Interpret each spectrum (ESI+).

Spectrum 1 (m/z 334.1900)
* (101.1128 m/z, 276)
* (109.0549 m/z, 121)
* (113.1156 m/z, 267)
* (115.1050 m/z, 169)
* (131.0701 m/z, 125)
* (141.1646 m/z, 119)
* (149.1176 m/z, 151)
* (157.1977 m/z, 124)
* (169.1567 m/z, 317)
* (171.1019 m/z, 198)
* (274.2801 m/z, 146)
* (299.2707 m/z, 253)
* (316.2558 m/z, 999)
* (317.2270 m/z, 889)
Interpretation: By mass alone: 171.1019 C9H15O3+, 149.1176 C7H17O3+, 131.0701 C6H11O3+. It comes off at 971 s.

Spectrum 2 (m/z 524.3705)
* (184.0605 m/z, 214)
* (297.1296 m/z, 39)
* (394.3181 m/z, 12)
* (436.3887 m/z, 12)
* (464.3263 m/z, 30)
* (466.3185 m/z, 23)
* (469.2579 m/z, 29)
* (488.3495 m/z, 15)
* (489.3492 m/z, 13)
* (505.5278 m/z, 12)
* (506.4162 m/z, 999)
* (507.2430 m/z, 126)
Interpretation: Tentative composition C26H55NO7P+. Much of the strong signal is not assigned to this ion. It comes off at 570 s.

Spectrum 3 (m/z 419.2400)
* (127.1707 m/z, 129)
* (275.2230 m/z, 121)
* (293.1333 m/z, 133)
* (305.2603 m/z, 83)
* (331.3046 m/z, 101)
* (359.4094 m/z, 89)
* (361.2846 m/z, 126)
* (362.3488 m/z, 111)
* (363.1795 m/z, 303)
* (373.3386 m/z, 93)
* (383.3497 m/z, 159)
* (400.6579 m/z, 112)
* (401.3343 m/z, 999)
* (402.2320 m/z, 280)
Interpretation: Tentative composition C22H36NaO6+. Much of the strong signal is not assigned to this ion. It comes off at 770 s.

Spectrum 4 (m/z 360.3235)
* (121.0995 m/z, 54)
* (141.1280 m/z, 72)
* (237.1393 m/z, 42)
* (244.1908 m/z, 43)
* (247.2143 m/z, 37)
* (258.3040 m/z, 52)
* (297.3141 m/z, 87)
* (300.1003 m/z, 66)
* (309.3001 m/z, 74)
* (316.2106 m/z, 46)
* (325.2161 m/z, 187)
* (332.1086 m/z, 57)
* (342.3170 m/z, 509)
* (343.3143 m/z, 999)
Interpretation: The ion is C22H43NNaO+. This ion alone may not settle the call. It comes off at 854 s.

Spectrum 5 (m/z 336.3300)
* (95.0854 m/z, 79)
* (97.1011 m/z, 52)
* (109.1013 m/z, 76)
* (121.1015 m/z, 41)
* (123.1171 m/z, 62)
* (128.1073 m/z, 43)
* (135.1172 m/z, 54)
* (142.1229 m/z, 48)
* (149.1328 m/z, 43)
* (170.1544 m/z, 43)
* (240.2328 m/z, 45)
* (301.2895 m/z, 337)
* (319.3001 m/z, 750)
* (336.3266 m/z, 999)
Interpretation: By mass alone: 135.1172 C10H15+, 128.1073 C7H14NO+, 123.1171 C9H15+, 121.1015 C9H13+, 109.1013 C8H13+, 97.1011 C7H13+, 95.0854 C7H11+. It comes off at 738 s.

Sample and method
Source: Homo sapiens
Acquired on: LTQ Orbitrap Velos
Sample metadata: method: lipidomics LC-MS/MS positive mode, LTQ Orbitrap Velos; material: hepatocarcinoma cell line cells; time: 8 h; extract: chloroform/methanol lipid phase (MPLEx); treatment: Ebola virus infection
Project: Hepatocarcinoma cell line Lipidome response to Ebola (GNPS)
Tags: omics, lipidomics, Ebola
